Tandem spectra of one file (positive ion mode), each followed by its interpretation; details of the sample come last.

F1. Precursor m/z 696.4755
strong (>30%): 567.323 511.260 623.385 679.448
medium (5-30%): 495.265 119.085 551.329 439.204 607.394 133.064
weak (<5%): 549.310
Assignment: Ion formula probably C42H67NO5P+. Another ion of the same compound would help confirm this. RT = 21.6 min.
Peak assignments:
679.448 C42H64O5P+ (loss of NH3)
623.385 C38H56O5P+ (loss of C4H11N)
567.323 C34H48O5P+ (loss of C8H19N)
551.329 C34H48O4P+ (loss of C8H19NO)
511.260 C30H40O5P+ (loss of C12H27N)
495.265 C30H40O4P+
133.064 C9H9O+
119.085 C9H11+

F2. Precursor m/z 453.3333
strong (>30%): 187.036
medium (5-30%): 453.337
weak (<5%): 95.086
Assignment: Ion formula probably C28H46NaO3+. RT = 21.7 min.
Peak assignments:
453.337 precursor
187.036 C9H8NaO3+
95.086 C7H11+
Possible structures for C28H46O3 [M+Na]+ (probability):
Cc1cc(O)c(C=O)c2c1OC(C)(CCCC(C)CCCC(C)CCCC(C)C)CC2 18%
CC1=C(C)C2=C(CCC(C)(CCCC(C)CCCC(C)CCCC(C)C)O2)C(=O)C1=O 10%
Cc1c(O)cc2c(c1C=O)OC(C)(CCCC(C)CCCC(C)CCCC(C)C)CC2 7%
CC(=CCC1=C(O)C(C)=C(C)C(=O)C1=O)CCCC(C)CCCC(C)CCCC(C)C 6%
CC(=O)c1c(O)ccc2c1OC(C)(CCCC(C)CCCC(C)CCCC(C)C)CC2 5%
something else 54%

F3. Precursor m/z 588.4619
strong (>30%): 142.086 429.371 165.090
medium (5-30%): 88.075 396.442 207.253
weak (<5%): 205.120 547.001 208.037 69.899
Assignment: By mass alone: 142.086 C7H12NO2+, 88.075 C4H10NO+. RT = 21.7 min

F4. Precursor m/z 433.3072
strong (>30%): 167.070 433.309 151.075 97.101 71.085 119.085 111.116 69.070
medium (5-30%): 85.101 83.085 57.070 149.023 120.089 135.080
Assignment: Ion formula probably C28H42NaO2+. Another ion of the same compound would help confirm this. RT = 21.6 min.
Peak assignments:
433.309 precursor
151.075 C9H11O2+
135.080 C9H11O+
119.085 C9H11+
111.116 C8H15+
97.101 C7H13+
85.101 C6H13+
83.085 C6H11+
71.085 C5H11+
69.070 C5H9+
57.070 C4H9+

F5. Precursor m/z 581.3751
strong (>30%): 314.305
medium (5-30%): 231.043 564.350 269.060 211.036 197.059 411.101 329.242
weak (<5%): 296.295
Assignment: Ranked ion formulas (unconfirmed): C26H53N4O10+, score 0.36. RT = 21.4 min

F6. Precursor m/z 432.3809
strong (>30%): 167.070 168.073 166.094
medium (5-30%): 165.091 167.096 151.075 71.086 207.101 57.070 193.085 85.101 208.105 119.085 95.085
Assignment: By mass alone: 167.070 C9H11O3+, 165.091 C10H13O2+, 151.075 C9H11O2+, 119.085 C9H11+, 95.085 C7H11+, 85.101 C6H13+, 71.086 C5H11+, 57.070 C4H9+. RT = 21.7 min

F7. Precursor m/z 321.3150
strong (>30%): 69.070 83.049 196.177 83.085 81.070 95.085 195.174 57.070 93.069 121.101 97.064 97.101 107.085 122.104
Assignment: Ion formula probably C22H41O+. RT = 21.4 min.
Peak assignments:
195.174 C13H23O+ (loss of C9H18)
121.101 C9H13+
107.085 C8H11+
97.101 C7H13+
97.064 C6H9O+
95.085 C7H11+
93.069 C7H9+
83.085 C6H11+
83.049 C5H7O+
81.070 C6H9+
69.070 C5H9+
57.070 C4H9+

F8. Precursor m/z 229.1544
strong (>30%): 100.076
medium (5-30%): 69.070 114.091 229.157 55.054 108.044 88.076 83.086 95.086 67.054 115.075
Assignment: Ion formula probably C11H21N2O3+. RT = 21.7 min.
Peak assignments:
229.157 precursor
115.075 C6H11O2+ (loss of C5H10N2O)
114.091 C6H12NO+ (loss of C5H9NO2)
108.044 C6H6NO+ (loss of C5H15NO2)
100.076 C5H10NO+ (loss of C6H11NO2)
95.086 C7H11+ (loss of C4H10N2O3)
88.076 C4H10NO+ (loss of C7H11NO2)
83.086 C6H11+ (loss of C5H10N2O3)
69.070 C5H9+ (loss of C6H12N2O3)
67.054 C5H7+ (loss of C6H14N2O3)
55.054 C4H7+ (loss of C7H14N2O3)

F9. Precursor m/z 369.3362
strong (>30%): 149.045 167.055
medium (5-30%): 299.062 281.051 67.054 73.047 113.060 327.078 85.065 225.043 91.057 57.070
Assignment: By mass alone: 113.060 C6H9O2+, 85.065 C5H9O+, 67.054 C5H7+, 57.070 C4H9+. RT = 21.4 min

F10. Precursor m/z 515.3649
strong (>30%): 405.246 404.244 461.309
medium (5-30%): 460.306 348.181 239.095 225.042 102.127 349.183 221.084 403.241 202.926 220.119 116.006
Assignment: Composition C32H52O3P+; not identified further. This scan alone may not settle the call. Some main peaks are unassigned, so the spectrum may be mixed. RT = 21.7 min

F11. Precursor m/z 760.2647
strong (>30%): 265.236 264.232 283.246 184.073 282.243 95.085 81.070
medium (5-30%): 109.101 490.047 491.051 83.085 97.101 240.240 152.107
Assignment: By mass alone: 152.107 C9H14NO+, 109.101 C8H13+, 97.101 C7H13+, 95.085 C7H11+, 83.085 C6H11+, 81.070 C6H9+. RT = 21.7 min

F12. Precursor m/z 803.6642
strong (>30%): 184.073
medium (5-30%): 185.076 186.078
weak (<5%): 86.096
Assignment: Ion formula probably C45H92N2O7P+. RT = 21.6 min.
Peak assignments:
184.073 C5H15NO4P+
86.096 C5H12N+

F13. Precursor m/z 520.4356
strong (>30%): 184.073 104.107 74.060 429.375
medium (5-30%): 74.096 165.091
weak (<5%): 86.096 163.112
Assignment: Ranked ion formulas (unconfirmed): C32H58NO4+, score 0.89. Under C32H58NO4+: fragments: 165.091 C10H13O2+, 163.112 C11H15O+, 104.107 C5H14NO+, 86.096 C5H12N+, 74.096 C4H12N+, 74.060 C3H8NO+. RT = 21.7 min

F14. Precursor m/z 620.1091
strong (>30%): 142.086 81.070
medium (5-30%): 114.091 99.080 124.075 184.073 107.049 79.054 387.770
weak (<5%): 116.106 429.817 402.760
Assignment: Ranked ion formulas (unconfirmed): C23H26NO19+, score 0.86. Under C23H26NO19+: assigned ions: 142.086 C7H12NO2+, 124.075 C7H10NO+, 116.106 C6H14NO+, 114.091 C6H12NO+, 107.049 C7H7O+, 99.080 C6H11O+, 81.070 C6H9+, 79.054 C6H7+. RT = 21.5 min

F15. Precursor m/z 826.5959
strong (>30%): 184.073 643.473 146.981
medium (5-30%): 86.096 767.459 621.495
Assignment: Likely the lipid PC 38:4;O (C46H84NO9P, [M+H]+). RT = 21.7 min.
Peak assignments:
184.073 C5H15NO4P+
86.096 C5H12N+

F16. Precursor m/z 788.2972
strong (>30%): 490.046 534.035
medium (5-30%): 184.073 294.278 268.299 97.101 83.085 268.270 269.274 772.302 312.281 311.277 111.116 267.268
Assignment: By mass alone: 111.116 C8H15+, 97.101 C7H13+, 83.085 C6H11+. RT = 21.6 min

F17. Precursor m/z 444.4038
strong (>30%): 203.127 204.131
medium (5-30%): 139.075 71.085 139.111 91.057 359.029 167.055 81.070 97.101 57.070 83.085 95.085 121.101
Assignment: Ion C26H54NO4+, likely [M+NH4]+ of C26H50O4; structure open. Class: Fatty Acyls. This scan alone may not settle the call. RT = 21.7 min.
Peak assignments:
203.127 C10H19O4+
139.111 C9H15O+
139.075 C8H11O2+
121.101 C9H13+
97.101 C7H13+
95.085 C7H11+
83.085 C6H11+
81.070 C6H9+
71.085 C5H11+
57.070 C4H9+
Possible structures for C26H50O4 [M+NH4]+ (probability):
bis (2ethylhexyl) sebacate, CCCCC(CC)COC(=O)CCCCCCCCC(=O)OCC(CC)CCCC 18%
Dioctyl sebacate, CCCCCCCCOC(=O)CCCCCCCCC(=O)OCCCCCCCC 7%
something else 75%

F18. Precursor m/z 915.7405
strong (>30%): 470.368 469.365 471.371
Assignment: Composition C58H100NaO6+; not identified further. Another ion of the same compound would help confirm this. RT = 21.7 min

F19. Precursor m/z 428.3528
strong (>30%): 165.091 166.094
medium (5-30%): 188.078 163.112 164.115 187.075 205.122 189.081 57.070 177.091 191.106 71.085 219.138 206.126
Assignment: Ion C28H46NO2+, likely [M+NH4]+ of C28H42O2; structure open. This scan alone may not settle the call. RT = 21.6 min.
Peak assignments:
219.138 C14H19O2+
205.122 C13H17O2+
191.106 C12H15O2+
187.075 C12H11O2+
177.091 C11H13O2+
165.091 C10H13O2+
163.112 C11H15O+
71.085 C5H11+
57.070 C4H9+
Possible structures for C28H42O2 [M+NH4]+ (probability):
2,6-ditert-butyl-4-(3,5-ditert-butyl-4-hydroxyphenyl)phenol, CC(C)(C)c1cc(-c2cc(C(C)(C)C)c(O)c(C(C)(C)C)c2)cc(C(C)(C)C)c1O 19%
2,4-ditert-butyl-6-(3,5-ditert-butyl-2-hydroxyphenyl)phenol, CC(C)(C)c1cc(-c2cc(C(C)(C)C)cc(C(C)(C)C)c2O)c(O)c(C(C)(C)C)c1 9%
2,4-ditert-butyl-1-(2,4-ditert-butylphenyl)peroxybenzene, CC(C)(C)c1ccc(OOc2ccc(C(C)(C)C)cc2C(C)(C)C)c(C(C)(C)C)c1 6%
CC(C)(C)Oc1cc(-c2cc(OC(C)(C)C)cc(C(C)(C)C)c2)cc(C(C)(C)C)c1 3%
something else 63%

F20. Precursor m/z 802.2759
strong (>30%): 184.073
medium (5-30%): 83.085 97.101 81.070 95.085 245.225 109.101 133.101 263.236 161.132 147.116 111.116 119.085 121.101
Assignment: By mass alone: 161.132 C12H17+, 147.116 C11H15+, 133.101 C10H13+, 121.101 C9H13+, 119.085 C9H11+, 111.116 C8H15+, 109.101 C8H13+, 97.101 C7H13+, 95.085 C7H11+, 83.085 C6H11+, 81.070 C6H9+. RT = 21.8 min

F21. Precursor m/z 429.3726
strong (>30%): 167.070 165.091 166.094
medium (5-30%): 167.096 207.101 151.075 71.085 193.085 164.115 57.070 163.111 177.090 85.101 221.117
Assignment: Ion formula probably C29H49O2+. Some main peaks are unassigned, so the spectrum may be mixed. RT = 21.7 min

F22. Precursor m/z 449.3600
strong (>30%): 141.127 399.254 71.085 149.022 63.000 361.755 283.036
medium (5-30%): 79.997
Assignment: Ion formula probably C26H50NaO4+. Another ion of the same compound would help confirm this. RT = 21.5 min

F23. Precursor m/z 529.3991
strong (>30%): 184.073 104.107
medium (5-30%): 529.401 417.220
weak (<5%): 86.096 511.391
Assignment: Ranked ion formulas (unconfirmed): C32H53N2O4+, score 0.65. Under C32H53N2O4+: fragments: 104.107 C5H14NO+, 86.096 C5H12N+. RT = 21.6 min

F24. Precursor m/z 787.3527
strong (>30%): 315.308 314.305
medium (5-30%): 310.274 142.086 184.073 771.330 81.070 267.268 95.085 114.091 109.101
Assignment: By mass alone: 142.086 C7H12NO2+, 114.091 C6H12NO+, 109.101 C8H13+, 95.085 C7H11+, 81.070 C6H9+. RT = 21.5 min

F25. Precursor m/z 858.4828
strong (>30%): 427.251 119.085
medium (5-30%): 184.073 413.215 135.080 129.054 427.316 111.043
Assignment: By mass alone: 135.080 C9H11O+, 129.054 C6H9O3+, 119.085 C9H11+, 111.043 C6H7O2+. RT = 21.6 min

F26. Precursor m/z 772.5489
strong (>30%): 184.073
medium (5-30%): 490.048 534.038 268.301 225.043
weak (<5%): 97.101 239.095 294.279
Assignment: Tentatively the lipid PC 34:3;O (C42H78NO9P, [M+H]+). RT = 21.7 min.
Peak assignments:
294.279 C19H36NO+
184.073 C5H15NO4P+
97.101 C7H13+

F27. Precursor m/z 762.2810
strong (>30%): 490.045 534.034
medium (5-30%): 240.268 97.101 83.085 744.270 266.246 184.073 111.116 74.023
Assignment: Precursor loses H2O to 744.270. By mass alone: 111.116 C8H15+, 97.101 C7H13+, 83.085 C6H11+, 74.023 C2H4NO2+. RT = 21.7 min

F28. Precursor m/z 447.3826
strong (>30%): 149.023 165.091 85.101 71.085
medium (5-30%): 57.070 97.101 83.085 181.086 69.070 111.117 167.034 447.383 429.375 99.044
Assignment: Ion C29H51O3+, likely [M+H]+ of C29H50O3; structure open. RT = 21.7 min.
Peak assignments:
447.383 precursor
181.086 C10H13O3+
165.091 C10H13O2+
111.117 C8H15+
99.044 C5H7O2+
97.101 C7H13+
85.101 C6H13+
83.085 C6H11+
71.085 C5H11+
69.070 C5H9+
57.070 C4H9+
Possible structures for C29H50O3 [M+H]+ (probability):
Tocopherylquinone, CC1=C(C)C(=O)C(CCC(C)(O)CCCC(C)CCCC(C)CCCC(C)C)=C(C)C1=O 12%
Cc1c(C)c2c(c(C)c1O)CCC(C)(CCCC(C)CCCC(C)CCCC(C)(C)O)O2 9%
Cc1c(C)c2c(c(C)c1O)CC(O)C(C)(CCCC(C)CCCC(C)CCCC(C)C)O2 (in silico) 7%
13-hydroxy-alpha-tocopherol, Cc1c(C)c2c(c(C)c1O)CCC(C)(CCCC(C)CCCC(C)CCCC(C)CO)O2 4%
Cc1c(C)c2c(c(C)c1O)CCC(C)(CCCC(C)CCCC(C)CCC(O)C(C)C)O2 4%
something else 64%

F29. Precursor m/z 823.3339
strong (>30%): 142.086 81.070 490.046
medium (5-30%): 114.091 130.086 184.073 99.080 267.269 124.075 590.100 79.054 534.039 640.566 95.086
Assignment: By mass alone: 142.086 C7H12NO2+, 130.086 C6H12NO2+, 124.075 C7H10NO+, 114.091 C6H12NO+, 99.080 C6H11O+, 95.086 C7H11+, 81.070 C6H9+, 79.054 C6H7+. RT = 21.5 min

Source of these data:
Sample origin: Homo sapiens
Acquired on: Orbitrap Eclipse
Preparation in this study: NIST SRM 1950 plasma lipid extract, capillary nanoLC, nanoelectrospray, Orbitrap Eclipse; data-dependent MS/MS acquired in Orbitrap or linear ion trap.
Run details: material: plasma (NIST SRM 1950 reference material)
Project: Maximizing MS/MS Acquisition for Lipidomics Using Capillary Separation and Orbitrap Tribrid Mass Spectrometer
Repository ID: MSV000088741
